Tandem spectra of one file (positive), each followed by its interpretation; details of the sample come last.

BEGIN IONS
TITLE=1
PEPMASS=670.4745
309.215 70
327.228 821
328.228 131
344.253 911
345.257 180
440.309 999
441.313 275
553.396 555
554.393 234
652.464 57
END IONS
Tentative formulas, best first: C39H64N3O6+ 0.08. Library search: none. Observed at 1266 s.

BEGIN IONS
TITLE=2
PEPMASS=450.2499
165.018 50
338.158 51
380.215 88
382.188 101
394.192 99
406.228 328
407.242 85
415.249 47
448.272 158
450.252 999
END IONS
Precursor loses HNCO to 407.242, C5H8 to 382.188. No formula scored well. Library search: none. Observed at 1288 s.

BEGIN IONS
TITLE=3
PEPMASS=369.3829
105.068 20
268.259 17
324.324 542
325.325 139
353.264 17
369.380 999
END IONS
[M+H]+ of C23H48N2O; probably Stearamidopropyl dimethylamine, CCCCCCCCCCCCCCCCCC(=O)NCCCN(C)C or a near isomer. Likely class: Fatty Acyls. A better scan would help confirm this. Observed at 1310 s.
Peaks:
369.380 C23H49N2O+ (precursor)
324.324 C21H42NO+ (C2H7N lost)
Possible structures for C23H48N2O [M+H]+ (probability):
Stearamidopropyl dimethylamine, CCCCCCCCCCCCCCCCCC(=O)NCCCN(C)C 0.76
something else 0.24

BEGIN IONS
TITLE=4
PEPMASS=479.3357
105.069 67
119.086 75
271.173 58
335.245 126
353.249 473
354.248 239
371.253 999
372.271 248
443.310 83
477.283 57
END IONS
Tentative composition C28H47O6+. Much of the strong signal is not assigned to this ion. Observed at 1312 s.

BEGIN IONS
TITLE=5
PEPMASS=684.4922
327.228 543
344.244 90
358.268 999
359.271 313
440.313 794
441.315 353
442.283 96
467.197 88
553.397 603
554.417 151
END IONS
C35H66N5O8+; most likely C35H65N5O8 as [M+H]+. No structure assigned. A better scan would help confirm this. Observed at 1316 s.
Peaks:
554.417 C30H56N3O6+ (C5H10N2O2 lost)
440.313 C23H42N3O5+
358.268 C18H36N3O4+

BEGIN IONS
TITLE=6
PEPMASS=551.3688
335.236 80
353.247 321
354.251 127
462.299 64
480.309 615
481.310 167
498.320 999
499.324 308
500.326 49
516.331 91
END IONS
Tentative composition C30H51N2O7+. Observed at 1332 s.
Peaks:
516.331 C30H46NO6+ (H2O + NH3 lost)
498.320 C30H44NO5+ (2 H2O + NH3 lost)
480.309 C30H42NO4+ (H9NO3 lost)
462.299 C30H40NO3+ (H11NO4 lost)

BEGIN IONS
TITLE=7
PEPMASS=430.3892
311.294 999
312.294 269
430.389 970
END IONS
Tentatively bis(2-hydroxyethyl)-methyl-(2-octadecanoyloxyethyl)azanium, CCCCCCCCCCCCCCCCCC(=O)OCC[N+](C)(CCO)CCO or a related isomer (C25H52NO4, [M]+). A better scan would help confirm this. Observed at 1351 s.
Peaks:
430.389 C25H52NO4+ (precursor)
311.294 C20H39O2+ (C5H13NO2 lost)
Possible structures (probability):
bis(2-hydroxyethyl)-methyl-(2-octadecanoyloxyethyl)azanium, CCCCCCCCCCCCCCCCCC(=O)OCC[N+](C)(CCO)CCO as [M]+ 0.56
2-(2-prop-2-enoxyethoxy)ethyl octadecanoate, C=CCOCCOCCOC(=O)CCCCCCCCCCCCCCCCC as [M+NH4]+ 0.03
2-[2-[2-(methylamino)ethoxy]ethoxy]ethyl octadecanoate, CCCCCCCCCCCCCCCCCC(=O)OCCOCCOCCNC as [M+H]+ 0.03
something else 0.38

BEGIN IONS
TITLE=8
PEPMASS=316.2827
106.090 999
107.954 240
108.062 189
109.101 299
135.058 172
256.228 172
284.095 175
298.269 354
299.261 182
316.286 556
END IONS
Ion formula C18H38NO3+; adduct and structure open. A better scan would help confirm this. Observed at 1399 s.

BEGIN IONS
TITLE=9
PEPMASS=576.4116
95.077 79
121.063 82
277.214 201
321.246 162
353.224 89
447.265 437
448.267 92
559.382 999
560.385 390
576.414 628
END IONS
[M+NH4]+ of C30H54O9; best candidate, uncertain: Anapoe-X-114, CC(C)(C)CC(C)(C)c1ccc(OCCOCCOCCOCCOCCOCCOCCOCCO)cc1. Observed at 1428 s.
Peaks:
576.414 C30H58NO9+ (precursor)
559.382 C30H55O9+ (NH3 lost)
277.214 C18H29O2+
121.063 C8H9O+
Possible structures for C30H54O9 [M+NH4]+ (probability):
Anapoe-X-114, CC(C)(C)CC(C)(C)c1ccc(OCCOCCOCCOCCOCCOCCOCCOCCO)cc1 0.59
something else 0.41

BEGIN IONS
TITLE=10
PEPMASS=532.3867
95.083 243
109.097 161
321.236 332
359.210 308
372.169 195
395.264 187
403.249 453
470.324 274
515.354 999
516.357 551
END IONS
Tentative composition C28H54NO8+. A better scan would help confirm this. Observed at 1437 s.

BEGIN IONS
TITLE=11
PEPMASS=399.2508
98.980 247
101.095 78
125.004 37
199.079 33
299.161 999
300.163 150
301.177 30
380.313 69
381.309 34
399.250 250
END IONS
[M+H]+ of C18H39O7P; best candidate, uncertain: Tri(butoxyethyl)phosphate, CCCCOCCOP(=O)(OCCOCCCC)OCCOCCCC. Likely class: Organic phosphoric acids and derivatives. Observed at 1456 s.
Peaks:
399.250 C18H40O7P+ (precursor)
299.161 C12H28O6P+ (C6H12O lost)
101.095 C6H13O+
Possible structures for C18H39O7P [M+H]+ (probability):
Tri(butoxyethyl)phosphate, CCCCOCCOP(=O)(OCCOCCCC)OCCOCCCC 0.63
something else 0.37

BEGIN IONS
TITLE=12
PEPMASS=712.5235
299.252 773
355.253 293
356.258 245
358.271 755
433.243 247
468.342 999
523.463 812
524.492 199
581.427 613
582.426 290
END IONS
C37H70N5O8+; most likely C37H69N5O8 as [M+H]+. No structure assigned. Likely class: Carboxylic acids and derivatives. A better scan would help confirm this. Observed at 1479 s.
Peaks:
356.258 C23H34NO2+

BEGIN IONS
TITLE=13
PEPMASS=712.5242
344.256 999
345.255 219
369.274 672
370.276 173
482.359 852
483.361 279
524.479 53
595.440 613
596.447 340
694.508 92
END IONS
C37H70N5O8+; most likely C37H69N5O8 as [M+H]+. No structure assigned. Likely class: Carboxylic acids and derivatives. Observed at 1483 s.
Peaks:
694.508 C37H68N5O7+ (H2O lost)
595.440 C32H59N4O6+ (C5H11NO2 lost)
482.359 C26H48N3O5+

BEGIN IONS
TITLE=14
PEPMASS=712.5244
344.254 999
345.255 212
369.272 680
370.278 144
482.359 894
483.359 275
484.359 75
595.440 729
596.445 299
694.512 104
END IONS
C37H70N5O8+; most likely C37H69N5O8 as [M+H]+. No structure assigned. Observed at 1486 s.
Peaks:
694.512 C37H68N5O7+ (H2O lost)
595.440 C32H59N4O6+ (C5H11NO2 lost)
483.359 C23H51N2O8+
482.359 C26H48N3O5+

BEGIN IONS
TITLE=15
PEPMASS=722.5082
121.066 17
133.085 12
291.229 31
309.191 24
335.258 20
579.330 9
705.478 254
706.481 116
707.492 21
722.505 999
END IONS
C37H72NO12+; most likely C37H68O12 as [M+NH4]+. No structure assigned. Observed at 1493 s.
Peaks:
722.505 C37H72NO12+ (precursor)
705.478 C37H69O12+ (NH3 lost)
335.258 C21H35O3+
309.191 C14H29O7+
291.229 C19H31O2+
133.085 C6H13O3+
121.066 C8H9O+
Possible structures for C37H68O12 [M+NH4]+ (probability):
CCCCCCCCCc1ccc(OCCOCCOCCOCCOCCOCCOCCOCCOCCOCCOCCO)cc1 0.49
CCCCCCC(C)(C)c1ccc(OCCOCCOCCOCCOCCOCCOCCOCCOCCOCCOCCO)cc1 0.05
CCC(C)CCC(CC)c1ccc(OCCOCCOCCOCCOCCOCCOCCOCCOCCOCCOCCO)cc1 0.04
something else 0.42

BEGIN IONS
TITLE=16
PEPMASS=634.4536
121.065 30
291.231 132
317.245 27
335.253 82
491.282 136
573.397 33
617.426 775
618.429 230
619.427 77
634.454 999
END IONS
[M+NH4]+ of C33H60O10; best candidate, uncertain: Nonoxynol-9, CCCCCCCCCc1ccc(OCCOCCOCCOCCOCCOCCOCCOCCOCCO)cc1. Observed at 1503 s.
Peaks:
634.454 C33H64NO10+ (precursor)
617.426 C33H61O10+ (NH3 lost)
573.397 C31H57O9+ (C2H7NO lost)
491.282 C24H43O10+ (C9H21N lost)
335.253 C21H35O3+
291.231 C19H31O2+
Possible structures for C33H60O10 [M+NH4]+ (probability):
Nonoxynol-9, CCCCCCCCCc1ccc(OCCOCCOCCOCCOCCOCCOCCOCCOCCO)cc1 0.52
CCC(C)CCC(CC)c1ccc(OCCOCCOCCOCCOCCOCCOCCOCCOCCO)cc1 0.08
CCC(C)CC(C)(CC)c1ccc(OCCOCCOCCOCCOCCOCCOCCOCCOCCO)cc1 0.07
CCCCCCC(C)(C)c1ccc(OCCOCCOCCOCCOCCOCCOCCOCCOCCO)cc1 0.03
something else 0.30

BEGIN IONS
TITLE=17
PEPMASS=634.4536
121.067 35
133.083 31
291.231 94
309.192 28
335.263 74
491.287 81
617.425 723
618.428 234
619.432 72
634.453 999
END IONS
[M+NH4]+ of C33H60O10; best candidate, uncertain: Nonoxynol-9, CCCCCCCCCc1ccc(OCCOCCOCCOCCOCCOCCOCCOCCOCCO)cc1. Observed at 1504 s.
Peaks:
634.453 C33H64NO10+ (precursor)
617.425 C33H61O10+ (NH3 lost)
491.287 C24H43O10+ (C9H21N lost)
291.231 C19H31O2+
133.083 C6H13O3+
Possible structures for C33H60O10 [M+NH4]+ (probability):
Nonoxynol-9, CCCCCCCCCc1ccc(OCCOCCOCCOCCOCCOCCOCCOCCOCCO)cc1 0.53
CCC(C)CCC(CC)c1ccc(OCCOCCOCCOCCOCCOCCOCCOCCOCCO)cc1 0.08
CCC(C)CC(C)(CC)c1ccc(OCCOCCOCCOCCOCCOCCOCCOCCOCCO)cc1 0.07
CCCCCCC(C)(C)c1ccc(OCCOCCOCCOCCOCCOCCOCCOCCOCCO)cc1 0.03
something else 0.29

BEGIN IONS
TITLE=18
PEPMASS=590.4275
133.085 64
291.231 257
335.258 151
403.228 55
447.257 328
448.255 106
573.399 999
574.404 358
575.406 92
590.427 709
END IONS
Tentative composition C31H60NO9+. Observed at 1510 s.
Peaks:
590.427 C31H60NO9+ (precursor)
573.399 C31H57O9+ (NH3 lost)
448.255 C21H38NO9+ (C10H22 lost)
447.257 C22H39O9+ (C9H21N lost)
403.228 C20H35O8+ (C11H25NO lost)
291.231 C19H31O2+
Possible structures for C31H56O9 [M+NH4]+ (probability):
CCCCCCCCCc1ccc(OCCOCCOCCOCCOCCOCCOCCOCCO)cc1 0.13
CCCCCCC(C)(C)c1ccc(OCCOCCOCCOCCOCCOCCOCCOCCO)cc1 0.07
something else 0.80

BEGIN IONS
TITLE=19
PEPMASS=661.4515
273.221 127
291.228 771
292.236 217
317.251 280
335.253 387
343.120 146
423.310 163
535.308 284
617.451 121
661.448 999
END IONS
Tentative composition C35H65O11+. This ion alone may not settle the call. Observed at 1528 s.
Peaks:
535.308 C26H47O11+ (C9H18 lost)
423.310 C25H43O5+
343.120 C12H23O11+
335.253 C21H35O3+
291.228 C19H31O2+
273.221 C19H29O+

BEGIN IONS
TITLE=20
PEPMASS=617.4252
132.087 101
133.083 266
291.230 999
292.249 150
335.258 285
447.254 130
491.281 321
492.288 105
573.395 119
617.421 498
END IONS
[M+H]+ of C33H60O10; best candidate, uncertain: Nonoxynol-9, CCCCCCCCCc1ccc(OCCOCCOCCOCCOCCOCCOCCOCCOCCO)cc1. Observed at 1533 s.
Peaks:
617.421 C33H61O10+ (precursor)
573.395 C31H57O9+ (C2H4O lost)
491.281 C24H43O10+ (C9H18 lost)
447.254 C22H39O9+ (C11H22O lost)
335.258 C21H35O3+
291.230 C19H31O2+
133.083 C6H13O3+
Possible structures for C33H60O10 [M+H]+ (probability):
Nonoxynol-9, CCCCCCCCCc1ccc(OCCOCCOCCOCCOCCOCCOCCOCCOCCO)cc1 0.61
something else 0.39

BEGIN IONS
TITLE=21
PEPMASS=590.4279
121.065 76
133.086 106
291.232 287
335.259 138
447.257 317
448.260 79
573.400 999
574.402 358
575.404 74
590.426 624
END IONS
Tentative composition C31H60NO9+. Observed at 1538 s.
Peaks:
590.426 C31H60NO9+ (precursor)
573.400 C31H57O9+ (NH3 lost)
447.257 C22H39O9+ (C9H21N lost)
291.232 C19H31O2+
121.065 C8H9O+
Possible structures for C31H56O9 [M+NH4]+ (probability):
CCCCCCCCCc1ccc(OCCOCCOCCOCCOCCOCCOCCOCCO)cc1 0.13
CCCCCCC(C)(C)c1ccc(OCCOCCOCCOCCOCCOCCOCCOCCO)cc1 0.07
something else 0.80

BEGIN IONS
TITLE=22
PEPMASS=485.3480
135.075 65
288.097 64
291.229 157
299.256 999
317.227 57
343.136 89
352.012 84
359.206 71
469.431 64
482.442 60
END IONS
Tentative composition C27H49O7+. This ion alone may not settle the call. Observed at 1539 s.
Peaks:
359.206 C18H31O7+ (C9H18 lost)
317.227 C17H33O5+ (C10H16O2 lost)
299.256 C18H35O3+ (C9H14O4 lost)
291.229 C19H31O2+ (C8H18O5 lost)

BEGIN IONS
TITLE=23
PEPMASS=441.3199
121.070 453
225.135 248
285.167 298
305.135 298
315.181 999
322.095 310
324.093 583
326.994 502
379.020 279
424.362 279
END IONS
Tentative composition C25H45O6+. This ion alone may not settle the call. Much of the strong signal is not assigned to this ion. Observed at 1544 s.

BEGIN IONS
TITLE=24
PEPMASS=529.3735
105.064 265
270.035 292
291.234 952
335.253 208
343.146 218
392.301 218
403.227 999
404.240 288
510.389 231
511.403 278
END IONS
Tentative composition C29H53O8+. This ion alone may not settle the call. Observed at 1545 s.

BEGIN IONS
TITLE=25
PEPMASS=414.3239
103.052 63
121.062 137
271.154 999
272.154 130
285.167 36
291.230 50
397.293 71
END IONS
Tentatively CCCCCCC(C)(C)c1ccc(OCCOCCOCCOCCO)cc1 or a related isomer (C23H40O5, [M+NH4]+). Observed at 1545 s.
Peaks:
397.293 C23H41O5+ (NH3 lost)
271.154 C14H23O5+ (C9H21N lost)
103.052 C8H7+
Possible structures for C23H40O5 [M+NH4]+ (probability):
CCCCCCC(C)(C)c1ccc(OCCOCCOCCOCCO)cc1 0.41
something else 0.59

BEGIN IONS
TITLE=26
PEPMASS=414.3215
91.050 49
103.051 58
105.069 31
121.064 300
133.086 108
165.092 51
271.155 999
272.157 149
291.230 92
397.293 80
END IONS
Tentatively CCCCCCC(C)(C)c1ccc(OCCOCCOCCOCCO)cc1 or a related isomer (C23H40O5, [M+NH4]+). Observed at 1561 s.
Peaks:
397.293 C23H41O5+ (NH3 lost)
271.155 C14H23O5+ (C9H21N lost)
165.092 C10H13O2+
121.064 C8H9O+
Possible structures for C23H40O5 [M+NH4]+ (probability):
CCCCCCC(C)(C)c1ccc(OCCOCCOCCOCCO)cc1 0.41
something else 0.59

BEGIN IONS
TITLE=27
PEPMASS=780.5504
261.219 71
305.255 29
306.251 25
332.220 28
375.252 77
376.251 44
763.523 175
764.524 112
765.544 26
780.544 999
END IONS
Precursor loses NH3 to 763.523. No formula scored well. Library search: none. Observed at 1565 s.

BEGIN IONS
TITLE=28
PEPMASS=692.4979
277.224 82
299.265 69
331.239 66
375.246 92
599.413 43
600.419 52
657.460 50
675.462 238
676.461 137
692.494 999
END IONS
Tentative composition C36H70NO11+. A better scan would help confirm this. Observed at 1572 s.
Peaks:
692.494 C36H70NO11+ (precursor)
676.461 C35H66NO11+ (CH4 lost)
675.462 C36H67O11+ (NH3 lost)
657.460 C36H65O10+ (H2O + NH3 lost)
599.413 C33H59O9+ (C3H11NO2 lost)
331.239 C25H31+

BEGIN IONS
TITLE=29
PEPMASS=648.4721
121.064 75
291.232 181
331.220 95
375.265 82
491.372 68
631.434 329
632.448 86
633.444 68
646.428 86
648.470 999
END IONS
Tentative composition C34H66NO10+. A better scan would help confirm this. Observed at 1574 s.
Peaks:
648.470 C34H66NO10+ (precursor)
631.434 C34H63O10+ (NH3 lost)
291.232 C19H31O2+
121.064 C8H9O+

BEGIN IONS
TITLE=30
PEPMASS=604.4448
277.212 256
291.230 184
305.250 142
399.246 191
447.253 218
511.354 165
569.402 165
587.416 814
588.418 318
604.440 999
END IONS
Precursor loses NH3 to 587.416, H2O + NH3 to 569.402. No formula scored well. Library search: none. Observed at 1586 s.

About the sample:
Source: Bacillus
Acquired on: micrOTOF-Q II
Sample: insecticidal activity class: C; setting: marine, Antarctica; method: C18 reverse phase, ESI positive, micrOTOF-Q II; medium: A1 liquid medium; extract: ethyl acetate; material: bacterial culture extract
Study: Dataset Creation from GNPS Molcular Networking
Tags: Marine, Bacteria
MassIVE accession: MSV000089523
